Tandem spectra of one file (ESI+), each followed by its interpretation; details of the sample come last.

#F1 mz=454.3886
57.0694	14	C4H9+
60.0796	32
71.0872	9
85.0285	98	C4H5O2+
85.0980	2
86.0316	4
87.0997	5
89.0611	6
90.0626	13
111.1186	4
115.0291	6
144.1033	7
153.0485	9
165.1622	4
171.1057	9
199.2030	6
205.1942	4	C15H25+
242.1473	5
245.2084	6
315.1860	3
395.3217	8
416.1542	4
425.1120	4
454.3883	100	precursor
ID: Composition C27H52NO4+; not identified further. This scan alone may not settle the call. It comes off at 4.7 min.

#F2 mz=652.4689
57.0687	6
59.0492	6	C3H7O+
72.0801	6	C4H10N+
75.0909	5	C3H11N2+
81.0689	15	C6H9+
83.0486	9	C5H7O+
84.0806	5	C5H10N+
90.0098	8
90.9951	8
95.0839	4
98.0584	4
100.1107	8
108.0205	19	C6H4O2+•
109.0045	60
109.0992	4
117.0682	4
118.0721	10
119.0853	12	C9H11+
121.1013	26	C9H13+
126.0305	100	C4H4N3O2+
129.1369	5
131.1232	7
133.0852	7
133.0997	6
135.0806	6	C9H11O+
137.1329	9	C10H17+
146.0340	4	C7H4N3O+
149.1303	4
157.1004	8	C12H13+
160.1171	5
163.1480	7	C12H19+
171.1163	4
179.0079	7
180.1378	5	C11H18NO+
217.1949	7	C16H25+
224.1637	6	C13H22NO2+
ID: Best ion formula, uncertain: C39H62N3O5+. This scan alone may not settle the call. It comes off at 6.1 min.

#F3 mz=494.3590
86.0972	5	C5H12N+
89.0601	8
104.1068	100	C5H14NO+
105.1085	4
133.0832	3
184.0721	12
354.3042	3
494.3609	15	precursor
ID: Likely the lipid LPC O-17:1 (C25H52NO6P, [M+H]+). It comes off at 4.0 min.

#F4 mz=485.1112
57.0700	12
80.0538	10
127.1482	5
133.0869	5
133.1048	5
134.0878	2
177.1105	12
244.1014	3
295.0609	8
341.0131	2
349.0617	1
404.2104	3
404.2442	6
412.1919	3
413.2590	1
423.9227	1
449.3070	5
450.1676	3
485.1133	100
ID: By mass alone: 127.1482 C9H19+, 57.0700 C4H9+. Formula: undetermined. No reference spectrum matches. It comes off at 6.0 min.

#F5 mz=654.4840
89.0619	9
95.0466	5
99.0797	8	C6H11O+
101.0962	11	C6H13O+
113.0593	11	C6H9O2+
126.0300	12	C4H4N3O2+
131.0689	12
133.0846	10
146.0938	14
155.0627	18
168.1042	5
185.0776	4
208.2061	6	C14H26N+
262.2151	5	C17H28NO+
279.2683	11	C19H35O+
346.2309	8
371.1959	7	C21H27N2O4+
371.2849	7
397.3799	9	C24H49N2O2+
459.2833	7	C26H39N2O5+ loss of C13H25N
499.3782	9	C32H51O4+ loss of C7H13N3O
500.5249	5
570.4537	6
585.8797	11
605.5225	7
611.3781	17
618.4575	21
619.4564	20
620.4660	7
621.5748	5
636.4727	100	C39H62N3O4+ loss of H2O
637.4802	82	C39H63N3O4+•
638.4762	20
638.6280	7
639.4879	5
654.4832	7	precursor
ID: Best ion formula, uncertain: C39H64N3O5+. It comes off at 6.7 min.

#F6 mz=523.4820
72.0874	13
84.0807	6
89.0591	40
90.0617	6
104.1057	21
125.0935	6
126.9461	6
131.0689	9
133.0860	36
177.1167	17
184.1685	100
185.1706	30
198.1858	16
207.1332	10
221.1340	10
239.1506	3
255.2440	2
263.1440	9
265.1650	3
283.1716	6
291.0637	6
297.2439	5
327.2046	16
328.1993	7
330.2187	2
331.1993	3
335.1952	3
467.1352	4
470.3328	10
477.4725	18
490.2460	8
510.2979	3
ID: By mass alone: 133.0860 C6H13O3+, 89.0591 C4H9O2+, 84.0807 C5H10N+. Often a marker: 133.0860 (polyethylene glycol unit), 89.0591 (polyethylene glycol unit); isomers are possible. Formula: undetermined. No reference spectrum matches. It comes off at 5.5 min.

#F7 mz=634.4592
58.0651	35	C3H8N+
67.0527	10
70.0651	24	C4H8N+
72.0808	59	C4H10N+
73.0274	21
79.0533	20	C6H7+
81.0696	15	C6H9+
84.0800	23	C5H10N+
85.0846	11
89.0612	12
93.0685	15
95.0468	8
95.0857	24	C7H11+
107.0853	11	C8H11+
109.0046	26
109.0994	11
112.1108	65
119.0818	11	C4H11N2O2+
126.0302	100	C4H4N3O2+
127.0922	11
129.1382	8	C7H17N2+
131.0842	15
133.1011	12	C10H13+
135.0800	11	C9H11O+
135.1173	10	C10H15+
137.1312	16
149.0980	12
162.1332	8
163.0725	10
180.1379	10	C11H18NO+
191.1801	11	C14H23+
194.1535	16	C12H20NO+
208.1699	19	C13H22NO+
250.2093	8
251.2126	11	C15H27N2O+
291.2401	16
ID: Best ion formula, uncertain: C39H60N3O4+. It comes off at 6.2 min.

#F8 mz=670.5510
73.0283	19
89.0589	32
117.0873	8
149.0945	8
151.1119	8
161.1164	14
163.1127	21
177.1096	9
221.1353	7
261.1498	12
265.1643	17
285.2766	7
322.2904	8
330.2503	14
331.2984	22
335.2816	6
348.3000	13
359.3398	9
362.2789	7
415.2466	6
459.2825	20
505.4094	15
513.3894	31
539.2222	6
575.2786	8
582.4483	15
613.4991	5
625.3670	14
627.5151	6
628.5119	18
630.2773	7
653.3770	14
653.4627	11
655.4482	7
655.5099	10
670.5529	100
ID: By mass alone: 151.1119 C10H15O+, 89.0589 C4H9O2+, 73.0283 C3H5O2+. Often a marker: 89.0589 (polyethylene glycol unit); isomers are possible. Formula: undetermined. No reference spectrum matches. It comes off at 6.8 min.

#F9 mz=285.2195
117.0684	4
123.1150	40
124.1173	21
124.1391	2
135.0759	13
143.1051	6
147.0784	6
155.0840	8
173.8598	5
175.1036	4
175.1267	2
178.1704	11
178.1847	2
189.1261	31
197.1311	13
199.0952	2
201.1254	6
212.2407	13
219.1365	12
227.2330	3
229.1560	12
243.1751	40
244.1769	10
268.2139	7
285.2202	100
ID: Best ion formula, uncertain: C20H29O+. May be an in-source fragment. It comes off at 6.4 min.

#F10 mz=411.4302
56.0497	9	C3H6N+
89.0586	16
89.1072	2
95.0844	9
119.0851	61	C9H11+
161.1304	9
227.2017	4
279.8201	6
295.1925	6
348.2896	2
373.1768	2
377.2072	6
380.3877	98	C25H50NO+ loss of CH5N
381.3918	45
381.4480	2
381.7147	2
382.3958	13
394.4012	19
395.4092	5
411.4309	100	precursor
ID: Best ion formula, uncertain: C26H55N2O+. It comes off at 6.0 min.
Possible structures for C26H54N2O [M+H]+ (probability): N-[3-(methylamino)propyl]docosanamide, CCCCCCCCCCCCCCCCCCCCCC(=O)NCCCNC, p=0.12; not listed, p=0.88

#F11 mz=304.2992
57.0685	1
71.0845	3	C5H11+
80.0492	29	C5H6N+
81.0511	3
83.0840	4
90.9761	6
91.0546	2	C7H7+
177.0970	2
233.0636	2
262.1862	5
262.8839	1
262.9237	1
304.2986	100	precursor
ID: Composition C21H38N+; not identified further. This scan alone may not settle the call. It comes off at 3.5 min.

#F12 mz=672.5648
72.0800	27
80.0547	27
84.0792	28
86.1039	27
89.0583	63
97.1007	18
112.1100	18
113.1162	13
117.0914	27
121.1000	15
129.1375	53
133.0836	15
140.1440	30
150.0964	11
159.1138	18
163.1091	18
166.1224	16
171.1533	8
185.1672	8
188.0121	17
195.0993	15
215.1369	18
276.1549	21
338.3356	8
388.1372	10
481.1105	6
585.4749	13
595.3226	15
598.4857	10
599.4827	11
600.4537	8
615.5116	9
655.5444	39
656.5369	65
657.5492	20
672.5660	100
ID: By mass alone: 140.1440 C9H18N+, 117.0914 C6H13O2+, 97.1007 C7H13+, 72.0800 C4H10N+. Formula: undetermined. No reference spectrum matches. It comes off at 5.2 min.

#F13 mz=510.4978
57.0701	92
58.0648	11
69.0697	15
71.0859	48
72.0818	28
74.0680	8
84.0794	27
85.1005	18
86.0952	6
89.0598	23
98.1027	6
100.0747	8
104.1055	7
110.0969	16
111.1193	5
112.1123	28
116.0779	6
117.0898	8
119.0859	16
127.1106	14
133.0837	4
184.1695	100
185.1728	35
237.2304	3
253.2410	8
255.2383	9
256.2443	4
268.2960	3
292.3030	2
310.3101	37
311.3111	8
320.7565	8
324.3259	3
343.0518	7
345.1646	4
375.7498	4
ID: By mass alone: 119.0859 C9H11+, 112.1123 C7H14N+, 110.0969 C7H12N+, 89.0598 C4H9O2+, 85.1005 C6H13+, 71.0859 C5H11+, 69.0697 C5H9+, 58.0648 C3H8N+, 57.0701 C4H9+. Often a marker: 89.0598 (polyethylene glycol unit); isomers are possible. Candidate ion formulas, none certain: C31H64N3O2+, score 0.13. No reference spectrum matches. It comes off at 4.2 min.

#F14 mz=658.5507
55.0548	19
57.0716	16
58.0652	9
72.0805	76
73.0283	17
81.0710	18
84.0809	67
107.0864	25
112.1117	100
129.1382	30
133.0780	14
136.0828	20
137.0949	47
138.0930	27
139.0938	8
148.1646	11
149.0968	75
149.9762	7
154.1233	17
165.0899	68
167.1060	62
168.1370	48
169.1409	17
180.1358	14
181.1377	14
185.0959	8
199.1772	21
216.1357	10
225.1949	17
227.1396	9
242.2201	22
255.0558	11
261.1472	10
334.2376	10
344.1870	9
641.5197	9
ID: By mass alone: 154.1233 C9H16NO+, 149.0968 C10H13O+, 129.1382 C7H17N2+, 112.1117 C7H14N+, 84.0809 C5H10N+, 73.0283 C3H5O2+, 72.0805 C4H10N+, 58.0652 C3H8N+, 55.0548 C4H7+. Often a marker: 84.0809 (lysine or pipecolate immonium); isomers are possible. Formula: undetermined. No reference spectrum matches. It comes off at 4.7 min.

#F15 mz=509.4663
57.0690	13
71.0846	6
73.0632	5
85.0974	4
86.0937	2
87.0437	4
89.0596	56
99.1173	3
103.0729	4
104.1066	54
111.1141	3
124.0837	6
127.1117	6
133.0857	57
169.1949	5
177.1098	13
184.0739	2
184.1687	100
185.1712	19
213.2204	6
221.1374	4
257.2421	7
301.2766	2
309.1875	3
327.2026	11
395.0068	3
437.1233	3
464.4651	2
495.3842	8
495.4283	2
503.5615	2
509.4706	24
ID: By mass alone: 127.1117 C8H15O+, 104.1066 C5H14NO+, 89.0596 C4H9O2+, 71.0846 C5H11+, 57.0690 C4H9+. Often a marker: 104.1066 (choline), 89.0596 (polyethylene glycol unit); isomers are possible. Formula: undetermined. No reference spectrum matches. It comes off at 5.1 min.

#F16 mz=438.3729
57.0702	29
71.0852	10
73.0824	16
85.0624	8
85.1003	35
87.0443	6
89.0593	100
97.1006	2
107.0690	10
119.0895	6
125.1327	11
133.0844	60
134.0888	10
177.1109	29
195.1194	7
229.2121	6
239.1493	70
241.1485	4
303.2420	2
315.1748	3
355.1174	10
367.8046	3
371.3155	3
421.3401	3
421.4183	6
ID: By mass alone: 125.1327 C9H17+, 89.0593 C4H9O2+, 87.0443 C4H7O2+, 85.1003 C6H13+, 71.0852 C5H11+, 57.0702 C4H9+. Often a marker: 89.0593 (polyethylene glycol unit); isomers are possible. Formula: undetermined. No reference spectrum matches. It comes off at 5.7 min.

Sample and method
Species: Tunicata
Acquired on: 6545 Q-TOF LC/MS
Preparation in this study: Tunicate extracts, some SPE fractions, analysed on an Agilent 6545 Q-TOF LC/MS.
Material: tunicate
Method: Agilent 6545 Q-TOF LC/MS
Dataset: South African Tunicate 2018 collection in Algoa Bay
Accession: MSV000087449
